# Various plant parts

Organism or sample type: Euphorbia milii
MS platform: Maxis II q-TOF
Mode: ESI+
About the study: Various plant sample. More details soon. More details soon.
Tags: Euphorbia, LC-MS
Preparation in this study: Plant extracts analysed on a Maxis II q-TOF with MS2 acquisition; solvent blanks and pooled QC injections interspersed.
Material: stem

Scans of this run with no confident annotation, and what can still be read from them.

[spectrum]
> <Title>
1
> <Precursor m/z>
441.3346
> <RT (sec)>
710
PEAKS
	81.072 = 3274
	95.087 = 1995 (C7H11+)
	109.101 = 3037 (C8H13+)
	123.118 = 2617 (C9H15+)
	135.117 = 1919 (C10H15+)
	137.131 = 2412 (C10H17+)
	149.132 = 2808 (C11H17+)
	165.090 = 10000 (C10H13O2+)
	205.122 = 3237 (C13H17O2+)
	205.195 = 2389 (C15H25+)
	231.137 = 2664 (C15H19O2+)
	245.189 = 3667 (C17H25O+)
	423.325 = 5503 (C29H43O2+)
	424.330 = 1884
Assignment: Ion C29H45O3+, likely [M+H]+ of C29H44O3; structure open. Likely class: Prenol lipids. (p = 0.76).
Possible structures for C29H44O3 [M+H]+ (probability): Vatiquinone, CC(C)=CCCC(C)=CCCC(C)=CCCC(C)(O)CCC1=C(C)C(=O)C(C)=C(C)C1=O, p=0.24; 13'-hydroxy-alpha-tocotrienol, CC(=CCCC(C)=CCCC(C)=CCCC1(C)CCc2c(C)c(O)c(C)c(C)c2O1)CO, p=0.06; none of these, p=0.70

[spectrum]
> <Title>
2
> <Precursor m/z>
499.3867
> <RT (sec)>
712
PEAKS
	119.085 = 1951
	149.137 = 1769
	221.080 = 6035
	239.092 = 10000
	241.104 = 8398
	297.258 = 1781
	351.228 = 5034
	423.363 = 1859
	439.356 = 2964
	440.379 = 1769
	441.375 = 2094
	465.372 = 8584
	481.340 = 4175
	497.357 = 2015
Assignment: Tentative composition C31H51N2O3+. This ion alone may not settle the call. Some main peaks are unassigned, so the spectrum may be mixed.

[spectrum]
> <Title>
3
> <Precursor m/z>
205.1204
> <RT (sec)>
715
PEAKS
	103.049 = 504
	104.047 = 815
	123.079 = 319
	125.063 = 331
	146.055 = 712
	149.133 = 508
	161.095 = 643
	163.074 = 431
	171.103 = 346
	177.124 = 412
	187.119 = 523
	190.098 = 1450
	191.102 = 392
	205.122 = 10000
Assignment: Tentative composition C13H17O2+. This spectrum alone may not be enough to confirm it.

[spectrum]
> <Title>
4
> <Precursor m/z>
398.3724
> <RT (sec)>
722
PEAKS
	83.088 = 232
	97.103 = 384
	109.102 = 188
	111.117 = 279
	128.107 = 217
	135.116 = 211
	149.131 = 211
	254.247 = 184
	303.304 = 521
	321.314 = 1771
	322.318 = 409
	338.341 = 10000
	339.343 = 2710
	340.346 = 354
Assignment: Tentative formulas, best first: C23H48N3O2+ (score 0.20, explains 85%). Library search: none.

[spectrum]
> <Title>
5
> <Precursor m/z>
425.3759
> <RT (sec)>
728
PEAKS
	81.072 = 2163
	95.087 = 2051 (C7H11+)
	109.101 = 2886 (C8H13+)
	137.133 = 2119 (C10H17+)
	149.132 = 3213 (C11H17+)
	163.148 = 1764 (C12H19+)
	165.091 = 8164
	191.178 = 1759 (C14H23+)
	203.177 = 2239
	205.121 = 2338
	205.194 = 1965 (C15H25+)
	407.365 = 1606 (C30H47+)
	423.322 = 3152
	425.377 = 10000 (C30H49O+ precursor)
Assignment: Tentative composition C30H49O+. (p = 0.79)

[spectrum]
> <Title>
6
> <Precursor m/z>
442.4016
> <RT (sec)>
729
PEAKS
	109.102 = 2043 (C8H13+)
	123.117 = 1447 (C9H15+)
	147.118 = 1388 (C11H15+)
	149.132 = 1771 (C11H17+)
	163.148 = 1443 (C12H19+)
	165.089 = 1465
	177.162 = 2166 (C13H21+)
	189.162 = 2642 (C14H21+)
	191.179 = 3628 (C14H23+)
	203.176 = 4089
	217.193 = 2211 (C16H25+)
	407.366 = 4622 (C30H47+)
	425.377 = 10000 (C30H49O+)
	426.379 = 3083
Assignment: Tentative composition C30H52NO+. This ion alone may not settle the call. (p = 0.84)

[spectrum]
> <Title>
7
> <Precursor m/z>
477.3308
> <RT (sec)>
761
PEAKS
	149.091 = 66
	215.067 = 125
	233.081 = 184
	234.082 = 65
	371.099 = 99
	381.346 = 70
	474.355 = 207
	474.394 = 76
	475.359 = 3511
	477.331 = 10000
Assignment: Tentative composition C30H46NaO3+. This ion alone may not settle the call.

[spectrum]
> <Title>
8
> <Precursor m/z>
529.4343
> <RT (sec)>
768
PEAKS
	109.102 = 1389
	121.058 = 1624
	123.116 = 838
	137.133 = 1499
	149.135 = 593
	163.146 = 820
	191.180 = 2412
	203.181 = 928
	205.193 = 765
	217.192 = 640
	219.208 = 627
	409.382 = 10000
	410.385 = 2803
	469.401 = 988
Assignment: Low-mass fragments fit 137.133 C10H17+, 109.102 C8H13+. Formula: undetermined. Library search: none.

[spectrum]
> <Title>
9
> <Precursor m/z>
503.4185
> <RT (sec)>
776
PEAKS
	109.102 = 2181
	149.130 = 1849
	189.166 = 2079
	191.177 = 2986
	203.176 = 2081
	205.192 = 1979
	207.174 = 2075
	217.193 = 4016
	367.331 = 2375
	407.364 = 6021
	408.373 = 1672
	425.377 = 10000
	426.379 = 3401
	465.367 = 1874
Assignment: Low-mass fragments fit 109.102 C8H13+. Tentative formulas, best first: C31H55N2O3+ (score 0.31, explains 91%). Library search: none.

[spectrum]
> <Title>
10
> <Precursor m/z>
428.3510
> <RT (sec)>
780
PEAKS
	123.117 = 726 (C9H15+)
	137.131 = 715 (C10H17+)
	149.131 = 980 (C11H17+)
	151.075 = 10000 (C9H11O2+)
	152.078 = 1027
	163.145 = 1311
	191.106 = 4004 (C12H15O2+)
	191.178 = 1481 (C14H23+)
	205.121 = 1512 (C13H17O2+)
	205.194 = 886 (C15H25+)
	219.136 = 1337 (C14H19O2+)
	247.240 = 874 (C18H31+)
	411.324 = 1735 (C28H43O2+)
	412.326 = 682
Assignment: [M+NH4]+ of C28H42O2; probably gamma-Tocotrienol, CC(C)=CCCC(C)=CCCC(C)=CCCC1(C)CCc2cc(O)c(C)c(C)c2O1 or a near isomer. (p = 0.78).
Possible structures for C28H42O2 [M+NH4]+ (probability): gamma-Tocotrienol, CC(C)=CCCC(C)=CCCC(C)=CCCC1(C)CCc2cc(O)c(C)c(C)c2O1, p=0.18; beta-Tocotrienol, CC(C)=CCCC(C)=CCCC(C)=CCCC1(C)CCc2c(C)c(O)cc(C)c2O1, p=0.18; CC(C)=CCCC(C)=CCCC(C)=CCCC1(C)CCc2c(cc(C)c(O)c2C)O1, p=0.04; COc1ccc2c(c1C)CCC(C)(CCC=C(C)CCC=C(C)CCC=C(C)C)O2, p=0.03; none of these, p=0.57

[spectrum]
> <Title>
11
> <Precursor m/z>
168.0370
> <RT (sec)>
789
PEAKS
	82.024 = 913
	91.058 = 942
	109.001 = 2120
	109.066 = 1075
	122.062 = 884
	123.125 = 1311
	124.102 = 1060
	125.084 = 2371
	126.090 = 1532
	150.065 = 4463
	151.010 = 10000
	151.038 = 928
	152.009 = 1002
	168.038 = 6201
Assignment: Losses from the precursor: NH3 to 151.010. Formula: undetermined. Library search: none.

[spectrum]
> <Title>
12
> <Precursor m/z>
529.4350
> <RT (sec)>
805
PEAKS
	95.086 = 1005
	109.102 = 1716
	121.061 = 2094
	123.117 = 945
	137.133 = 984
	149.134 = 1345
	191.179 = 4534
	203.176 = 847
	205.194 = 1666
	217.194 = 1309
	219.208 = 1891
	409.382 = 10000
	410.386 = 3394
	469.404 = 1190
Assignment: Low-mass fragments fit 149.134 C11H17+, 137.133 C10H17+, 123.117 C9H15+, 109.102 C8H13+, 95.086 C7H11+. Tentative formulas, best first: C33H57N2O3+ (score 0.35, explains 94%). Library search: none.

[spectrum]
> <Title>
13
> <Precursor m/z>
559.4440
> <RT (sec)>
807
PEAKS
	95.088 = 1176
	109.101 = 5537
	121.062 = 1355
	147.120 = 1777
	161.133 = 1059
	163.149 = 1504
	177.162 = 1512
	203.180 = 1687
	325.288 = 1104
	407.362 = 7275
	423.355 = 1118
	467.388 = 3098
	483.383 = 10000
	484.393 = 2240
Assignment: Low-mass fragments fit 163.149 C12H19+. Tentative formulas, best first: C34H59N2O4+ (score 0.16, explains 88%). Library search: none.

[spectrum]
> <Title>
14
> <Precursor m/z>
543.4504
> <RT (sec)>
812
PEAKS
	81.072 = 1704
	95.087 = 1361
	109.101 = 5415 (C8H13+)
	175.146 = 3184 (C13H19+)
	189.161 = 2827 (C9H21N2O2+)
	191.184 = 1757
	201.162 = 2338
	203.180 = 4980 (C15H23+)
	207.104 = 2021
	407.367 = 10000
	407.410 = 1427
	408.368 = 2180
	425.377 = 6841
	467.388 = 1559 (C32H51O2+)
Assignment: Tentative composition C34H59N2O3+. This ion alone may not settle the call. (p = 0.54)

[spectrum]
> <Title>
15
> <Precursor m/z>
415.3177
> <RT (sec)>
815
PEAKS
	95.090 = 160
	97.102 = 131
	111.117 = 338
	123.083 = 120
	141.089 = 160
	147.043 = 5112 (C9H7O2+)
	148.050 = 547
	165.054 = 10000 (C9H9O3+)
	165.092 = 155
	166.057 = 817
	177.052 = 374
	195.064 = 332
	413.266 = 594
	415.320 = 1420 (C27H43O3+ precursor)
Assignment: Tentative composition C27H43O3+. This scan alone may not settle the call. (p = 0.79)

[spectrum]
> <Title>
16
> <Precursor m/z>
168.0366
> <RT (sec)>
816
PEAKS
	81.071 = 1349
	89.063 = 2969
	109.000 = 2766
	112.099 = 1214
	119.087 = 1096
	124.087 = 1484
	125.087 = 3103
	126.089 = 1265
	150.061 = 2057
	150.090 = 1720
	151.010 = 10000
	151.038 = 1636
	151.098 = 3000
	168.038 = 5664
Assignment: Losses from the precursor: NH3 to 151.010. Formula: undetermined. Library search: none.

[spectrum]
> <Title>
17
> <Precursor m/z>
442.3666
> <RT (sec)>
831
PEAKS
	81.072 = 321
	95.087 = 251
	109.102 = 241
	137.132 = 595 (C10H17+)
	149.131 = 363
	165.090 = 10000 (C10H13O2+)
	166.094 = 1181
	179.106 = 314
	191.178 = 361
	205.121 = 1309 (C13H17O2+)
	205.194 = 354
	233.153 = 387
	425.340 = 1074 (C29H45O2+)
	426.346 = 338
Assignment: [M+NH4]+ of C29H44O2; a weak lead is alpha-Tocotrienol, CC(C)=CCCC(C)=CCCC(C)=CCCC1(C)CCc2c(C)c(O)c(C)c(C)c2O1 or something close to it. (p = 0.52).
Possible structures for C29H44O2 [M+NH4]+ (probability): alpha-Tocotrienol, CC(C)=CCCC(C)=CCCC(C)=CCCC1(C)CCc2c(C)c(O)c(C)c(C)c2O1, p=0.48; COc1cc2c(c(C)c1C)OC(C)(CCC=C(C)CCC=C(C)CCC=C(C)C)CC2, p=0.03; none of these, p=0.49

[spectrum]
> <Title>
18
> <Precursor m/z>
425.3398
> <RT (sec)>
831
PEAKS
	109.103 = 357
	123.117 = 241
	142.123 = 460
	149.132 = 457 (C11H17+)
	160.131 = 182
	163.147 = 900 (C12H19+)
	165.090 = 10000 (C10H13O2+)
	166.094 = 1082
	179.105 = 414 (C11H15O2+)
	191.179 = 512 (C14H23+)
	205.121 = 1549 (C13H17O2+)
	205.194 = 370
	247.242 = 381
	425.341 = 1968 (C29H45O2+ precursor)
Assignment: [M+H]+ of C29H44O2; a weak lead is alpha-Tocotrienol, CC(C)=CCCC(C)=CCCC(C)=CCCC1(C)CCc2c(C)c(O)c(C)c(C)c2O1 or something close to it. (p = 0.53).
Possible structures for C29H44O2 [M+H]+ (probability): alpha-Tocotrienol, CC(C)=CCCC(C)=CCCC(C)=CCCC1(C)CCc2c(C)c(O)c(C)c(C)c2O1, p=0.37; C=C(CCC=C(C)CCC=C(C)CCC=C(C)C)CCc1c(C)c(O)c(C)c(C)c1O, p=0.08; COc1cc2c(c(C)c1C)OC(C)(CCC=C(C)CCC=C(C)CCC=C(C)C)CC2, p=0.04; none of these, p=0.51

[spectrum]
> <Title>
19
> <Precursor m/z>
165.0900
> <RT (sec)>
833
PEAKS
	81.071 = 83 (C6H9+)
	83.050 = 70 (C5H7O+)
	83.062 = 71
	91.057 = 52
	109.101 = 277 (C8H13+)
	119.088 = 126
	122.072 = 169
	123.077 = 62
	124.087 = 391
	125.071 = 56
	137.096 = 1178 (C9H13O+)
	138.098 = 128
	148.089 = 70
	165.090 = 10000 (C10H13O2+ precursor)
Assignment: Ion C10H13O2+, likely [M+H]+ of C10H12O2; structure open. (p = 0.79)

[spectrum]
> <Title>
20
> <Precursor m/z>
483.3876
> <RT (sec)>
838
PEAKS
	95.085 = 731 (C7H11+)
	123.115 = 896 (C9H15+)
	149.132 = 595 (C11H17+)
	165.090 = 2023 (C10H13O2+)
	177.164 = 446 (C13H21+)
	191.180 = 882 (C14H23+)
	409.377 = 645
	423.361 = 7002 (C30H47O+)
	424.336 = 4812
	425.340 = 2367
	426.353 = 378
	441.293 = 1021
	481.368 = 1525
	483.383 = 10000 (C32H51O3+ precursor)
Assignment: Ion C32H51O3+, likely [M+H]+ of C32H50O3; structure open. This scan alone may not settle the call. (p = 0.71)

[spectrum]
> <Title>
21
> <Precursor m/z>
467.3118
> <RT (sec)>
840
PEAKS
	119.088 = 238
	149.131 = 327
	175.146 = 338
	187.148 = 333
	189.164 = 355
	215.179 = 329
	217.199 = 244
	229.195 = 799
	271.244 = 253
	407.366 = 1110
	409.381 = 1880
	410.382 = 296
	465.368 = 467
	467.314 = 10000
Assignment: Formula: undetermined. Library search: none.

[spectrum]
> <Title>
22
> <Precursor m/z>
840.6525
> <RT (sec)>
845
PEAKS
	243.218 = 110
	261.227 = 101
	278.247 = 200
	364.172 = 127
	660.591 = 1820 (C42H78NO4+)
	661.596 = 894
	662.596 = 268
	678.604 = 10000 (C42H80NO5+)
	678.717 = 210
	679.606 = 4563
	680.609 = 1052
	822.646 = 106
	840.652 = 818 (C48H90NO10+ precursor)
Assignment: Likely the lipid HexCer 42:3;O4 (C48H89NO10, [M+H]+). (p = 0.81)

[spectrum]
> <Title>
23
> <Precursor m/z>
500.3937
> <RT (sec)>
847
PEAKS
	167.034 = 9380 (C8H7O4+)
	168.036 = 824
	185.043 = 5503 (C8H9O5+)
	241.105 = 10000 (C12H17O5+)
	242.110 = 1139
	259.116 = 4385 (C12H19O6+)
	297.166 = 1653
	315.176 = 1171 (C16H27O6+)
	353.230 = 2473
	371.242 = 1649 (C20H35O6+)
	423.362 = 1945
	441.298 = 3159
	483.368 = 6372 (C28H51O6+)
	484.366 = 1370 (C27H50NO6+)
Assignment: Ion C28H54NO6+, likely [M+NH4]+ of C28H50O6; structure open. This scan alone may not settle the call. (p = 0.89)

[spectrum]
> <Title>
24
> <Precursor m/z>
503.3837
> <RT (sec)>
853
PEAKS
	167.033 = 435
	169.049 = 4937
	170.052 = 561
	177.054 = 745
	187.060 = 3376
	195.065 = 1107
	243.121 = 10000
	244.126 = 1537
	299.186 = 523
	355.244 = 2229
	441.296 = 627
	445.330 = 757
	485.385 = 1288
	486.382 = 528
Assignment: Ion formula C30H51N2O4+; adduct and structure open. This ion alone may not settle the call. Some main peaks are unassigned, so the spectrum may be mixed.

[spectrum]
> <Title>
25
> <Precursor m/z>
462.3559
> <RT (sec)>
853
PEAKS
	83.087 = 201
	97.103 = 253
	111.117 = 226
	137.059 = 570 (C8H9O2+)
	145.029 = 250
	177.054 = 9321 (C10H9O3+)
	178.057 = 1262
	179.067 = 277
	195.064 = 10000 (C10H11O4+)
	196.067 = 1198
	207.063 = 143
	445.331 = 4902 (C28H45O4+)
	446.333 = 1622
	447.336 = 311
Assignment: [M+NH4]+ of C28H44O4; a weak lead is CCCCCCCCC=CCCCCCCCCOC(=O)C=Cc1ccc(O)c(OC)c1 or something close to it. (p = 0.52).
Possible structures for C28H44O4 [M+NH4]+ (probability): CCCCCCCCC=CCCCCCCCCOC(=O)C=Cc1ccc(O)c(OC)c1, p=0.40; CCCCCCCCC=CCCCCCCCCOC(=O)C=Cc1ccc(OC)c(O)c1, p=0.05; none of these, p=0.55

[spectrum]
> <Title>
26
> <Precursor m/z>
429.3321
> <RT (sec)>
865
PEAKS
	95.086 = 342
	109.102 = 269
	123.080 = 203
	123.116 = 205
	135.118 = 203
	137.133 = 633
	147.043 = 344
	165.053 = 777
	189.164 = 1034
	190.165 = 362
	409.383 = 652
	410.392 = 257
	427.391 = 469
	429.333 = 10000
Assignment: Low-mass fragments fit 137.133 C10H17+, 135.118 C10H15+, 109.102 C8H13+, 95.086 C7H11+. Formula: undetermined. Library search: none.

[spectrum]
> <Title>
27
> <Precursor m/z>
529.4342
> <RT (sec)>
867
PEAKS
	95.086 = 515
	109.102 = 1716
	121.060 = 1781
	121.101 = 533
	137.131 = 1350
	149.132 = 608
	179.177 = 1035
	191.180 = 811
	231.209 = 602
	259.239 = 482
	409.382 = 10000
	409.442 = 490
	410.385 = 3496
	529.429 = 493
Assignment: Tentative composition C30H58NO6+. The selected precursor is its M+1 isotope peak.

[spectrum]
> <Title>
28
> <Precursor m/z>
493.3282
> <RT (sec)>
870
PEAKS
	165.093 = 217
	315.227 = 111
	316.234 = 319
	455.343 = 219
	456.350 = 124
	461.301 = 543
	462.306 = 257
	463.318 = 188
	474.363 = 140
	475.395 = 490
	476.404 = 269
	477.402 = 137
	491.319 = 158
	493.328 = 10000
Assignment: Losses from the precursor: CH2O to 463.318, CH4O to 461.301. Formula: undetermined. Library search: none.

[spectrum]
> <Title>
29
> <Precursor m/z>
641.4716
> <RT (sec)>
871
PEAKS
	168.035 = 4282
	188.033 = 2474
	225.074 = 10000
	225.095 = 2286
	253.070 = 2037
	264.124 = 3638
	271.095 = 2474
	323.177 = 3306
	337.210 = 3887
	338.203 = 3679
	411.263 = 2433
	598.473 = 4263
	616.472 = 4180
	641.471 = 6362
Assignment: Formula: undetermined. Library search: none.
